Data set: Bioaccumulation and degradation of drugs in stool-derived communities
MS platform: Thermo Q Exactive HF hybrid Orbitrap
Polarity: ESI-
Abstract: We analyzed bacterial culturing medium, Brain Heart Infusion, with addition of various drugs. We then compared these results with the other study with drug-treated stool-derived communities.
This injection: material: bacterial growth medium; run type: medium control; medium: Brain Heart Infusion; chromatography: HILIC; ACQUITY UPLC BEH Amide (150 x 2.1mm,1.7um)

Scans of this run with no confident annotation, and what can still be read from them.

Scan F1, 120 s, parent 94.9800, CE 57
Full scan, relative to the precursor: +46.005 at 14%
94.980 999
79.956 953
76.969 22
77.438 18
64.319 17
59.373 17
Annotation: [M-H]- of CH4O3S, probably Methanesulfonic acid, CS(=O)(=O)O. This scan alone may not settle the call. Estimated probability 0.76.
Candidates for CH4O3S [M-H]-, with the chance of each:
  Methanesulfonic acid, CS(=O)(=O)O, p=76%
  none of these, p=24%

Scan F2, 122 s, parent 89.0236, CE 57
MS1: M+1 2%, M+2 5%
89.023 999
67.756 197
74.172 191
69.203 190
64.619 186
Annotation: Composition C3H5O3-; not identified further. May be an in-source fragment.

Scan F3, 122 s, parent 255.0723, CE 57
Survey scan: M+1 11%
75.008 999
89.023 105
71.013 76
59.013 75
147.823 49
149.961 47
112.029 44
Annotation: Ion formula probably C8H15O9-. Estimated probability 0.81.
Assigned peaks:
  m/z 59.013 C2H3O2-
  m/z 71.013 C3H3O2-
  m/z 75.008 C2H3O3-
  m/z 89.023 C3H5O3-
Candidates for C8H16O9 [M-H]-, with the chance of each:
  O=C(CO)OC(O)C(O)C(O)C(O)C(O)CO, p=19%
  2,3,4,5,6,7,8-heptahydroxyoctanoic acid, O=C(O)C(O)C(O)C(O)C(O)C(O)C(O)CO, p=8%
  2-[(2R,3S,4R,5R)-1,2,3,4,5,6-hexahydroxyhexoxy]acetic acid, O=C(O)COC(O)C(O)C(O)C(O)C(O)CO, p=7%
  none of these, p=66%

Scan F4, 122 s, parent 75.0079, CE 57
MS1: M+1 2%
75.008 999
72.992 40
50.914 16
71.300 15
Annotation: Ion C2H3O3-, likely [M-H]- of C2H4O3; structure open.

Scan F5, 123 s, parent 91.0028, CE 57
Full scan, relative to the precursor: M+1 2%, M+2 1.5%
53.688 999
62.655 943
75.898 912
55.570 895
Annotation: Reads as inorganic or metal-containing ion. This scan alone may not settle the call. Estimated probability 0.78.

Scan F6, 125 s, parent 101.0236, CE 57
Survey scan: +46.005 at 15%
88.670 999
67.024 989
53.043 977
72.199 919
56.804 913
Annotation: Ion formula probably C4H5O3-. This scan alone may not settle the call. Much of the strong signal is not assigned to this ion.

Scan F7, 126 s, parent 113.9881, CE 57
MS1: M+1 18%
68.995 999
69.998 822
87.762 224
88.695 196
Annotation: Composition C2F3O2-; not identified further. What was isolated is the M+1 isotope of that ion.

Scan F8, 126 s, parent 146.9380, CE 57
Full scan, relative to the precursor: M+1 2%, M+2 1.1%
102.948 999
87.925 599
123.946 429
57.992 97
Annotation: Likely iron adduct ion: FeC2H3O4-. Estimated probability 0.96.

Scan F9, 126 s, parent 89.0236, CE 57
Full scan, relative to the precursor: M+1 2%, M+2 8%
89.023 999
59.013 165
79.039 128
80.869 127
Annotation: Ion formula probably C3H5O3-.

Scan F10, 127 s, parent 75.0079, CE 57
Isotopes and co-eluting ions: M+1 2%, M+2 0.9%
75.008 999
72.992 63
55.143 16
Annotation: Composition C2H3O3-; not identified further. This scan alone may not settle the call.

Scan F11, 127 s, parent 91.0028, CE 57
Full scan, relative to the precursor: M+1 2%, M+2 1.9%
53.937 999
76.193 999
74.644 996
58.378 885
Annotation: Reads as inorganic or metal-containing ion. This scan alone may not settle the call. Estimated probability 0.78.

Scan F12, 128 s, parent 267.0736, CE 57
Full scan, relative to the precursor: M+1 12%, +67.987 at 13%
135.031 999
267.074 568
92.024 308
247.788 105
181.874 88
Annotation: Ion C10H11N4O5-, likely [M-H]- of C10H12N4O5; structure open. Estimated probability 0.78.
Assigned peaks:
  m/z 92.024 C4H2N3-
  m/z 135.031 C5H3N4O-
  m/z 267.074 C10H11N4O5- (precursor)
Candidates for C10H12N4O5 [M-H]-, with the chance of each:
  Allopurinol riboside, OCC1OC(n2ncc3c(O)ncnc32)C(O)C1O, p=30%
  Inosine, O=c1nc[nH]c2c1ncn2C1OC(CO)C(O)C1O, p=9%
  O=c1ncn(C2OC(CO)C(O)C2O)c2nc[nH]c12, p=5%
  none of these, p=56%

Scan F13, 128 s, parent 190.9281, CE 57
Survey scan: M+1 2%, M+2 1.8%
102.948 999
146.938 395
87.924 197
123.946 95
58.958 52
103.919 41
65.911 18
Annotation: Reads as inorganic or metal-containing ion. Estimated probability 0.80.

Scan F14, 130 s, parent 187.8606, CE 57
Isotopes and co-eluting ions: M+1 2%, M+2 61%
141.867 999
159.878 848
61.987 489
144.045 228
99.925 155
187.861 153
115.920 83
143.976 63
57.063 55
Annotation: Reads as inorganic or metal-containing ion. Estimated probability 0.80.

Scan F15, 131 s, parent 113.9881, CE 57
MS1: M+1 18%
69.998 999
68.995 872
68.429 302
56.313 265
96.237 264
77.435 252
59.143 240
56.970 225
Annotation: Composition C2F3O2-; not identified further. What was isolated is the M+1 isotope of that ion.

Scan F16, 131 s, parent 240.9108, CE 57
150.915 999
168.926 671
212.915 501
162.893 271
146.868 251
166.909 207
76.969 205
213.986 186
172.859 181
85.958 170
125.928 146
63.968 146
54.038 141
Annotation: Reads as inorganic or metal-containing ion. Estimated probability 0.80.

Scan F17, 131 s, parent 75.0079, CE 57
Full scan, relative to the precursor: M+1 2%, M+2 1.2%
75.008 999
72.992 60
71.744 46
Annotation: Composition C2H3O3-; not identified further. This scan alone may not settle the call.

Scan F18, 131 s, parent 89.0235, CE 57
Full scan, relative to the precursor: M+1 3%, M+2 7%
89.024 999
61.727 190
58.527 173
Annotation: Composition C3H5O3-; not identified further. This scan alone may not settle the call.

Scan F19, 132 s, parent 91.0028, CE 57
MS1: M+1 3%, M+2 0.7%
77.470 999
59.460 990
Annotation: Reads as inorganic or metal-containing ion. This scan alone may not settle the call. Estimated probability 0.78.
